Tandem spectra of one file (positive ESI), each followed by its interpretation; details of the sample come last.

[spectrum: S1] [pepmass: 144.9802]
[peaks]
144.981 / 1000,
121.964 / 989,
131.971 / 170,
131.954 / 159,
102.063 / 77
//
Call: Reads as inorganic or metal-containing ion. A better scan would help confirm this. tR 517 s.

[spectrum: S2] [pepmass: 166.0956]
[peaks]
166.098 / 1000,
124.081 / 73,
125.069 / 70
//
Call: Ion formula probably C8H12N3O+. A better scan would help confirm this. tR 544 s.

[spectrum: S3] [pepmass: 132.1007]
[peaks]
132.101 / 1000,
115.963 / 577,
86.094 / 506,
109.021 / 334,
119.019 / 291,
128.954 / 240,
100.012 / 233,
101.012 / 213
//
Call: Ion formula probably C6H14NO2+. A better scan would help confirm this. Much of the strong signal is not assigned to this ion. tR 525 s.

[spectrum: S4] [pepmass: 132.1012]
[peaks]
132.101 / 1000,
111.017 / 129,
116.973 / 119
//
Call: Ion formula probably C6H14NO2+. A better scan would help confirm this. tR 528 s.

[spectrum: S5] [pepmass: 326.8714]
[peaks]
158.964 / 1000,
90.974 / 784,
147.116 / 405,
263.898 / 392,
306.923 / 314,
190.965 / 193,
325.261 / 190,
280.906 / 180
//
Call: Reads as inorganic or metal-containing ion. tR 552 s.

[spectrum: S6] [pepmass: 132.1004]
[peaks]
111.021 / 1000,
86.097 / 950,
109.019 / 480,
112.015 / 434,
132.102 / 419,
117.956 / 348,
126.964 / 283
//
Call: Ion formula probably C6H14NO2+. A better scan would help confirm this. Much of the strong signal is not assigned to this ion. tR 544 s.

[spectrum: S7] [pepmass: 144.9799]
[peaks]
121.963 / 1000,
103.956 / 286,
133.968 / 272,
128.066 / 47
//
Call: Reads as inorganic or metal-containing ion. A better scan would help confirm this. tR 518 s.

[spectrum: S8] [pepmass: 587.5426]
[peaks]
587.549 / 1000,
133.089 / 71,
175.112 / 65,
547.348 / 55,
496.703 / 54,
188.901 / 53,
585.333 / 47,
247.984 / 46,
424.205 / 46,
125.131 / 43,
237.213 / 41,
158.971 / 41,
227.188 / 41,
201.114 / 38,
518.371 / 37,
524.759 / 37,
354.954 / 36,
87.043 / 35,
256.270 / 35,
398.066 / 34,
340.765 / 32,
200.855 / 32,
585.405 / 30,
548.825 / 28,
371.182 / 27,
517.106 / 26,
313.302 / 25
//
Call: Composition C36H72N2NaO2+; not identified further. This ion alone may not settle the call. tR 517 s.

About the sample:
Species: Homo sapiens
Instrument: maXis
Preparation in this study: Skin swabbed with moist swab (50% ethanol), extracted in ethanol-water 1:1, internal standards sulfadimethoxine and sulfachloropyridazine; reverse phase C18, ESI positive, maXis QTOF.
This injection: clinical group: healthy; material: facial skin swab; method: C18 reverse phase, ESI positive, maXis; extract: ethanol-water 1:1
Data set: Shiseido skin samples
Tags: skin, beauty products
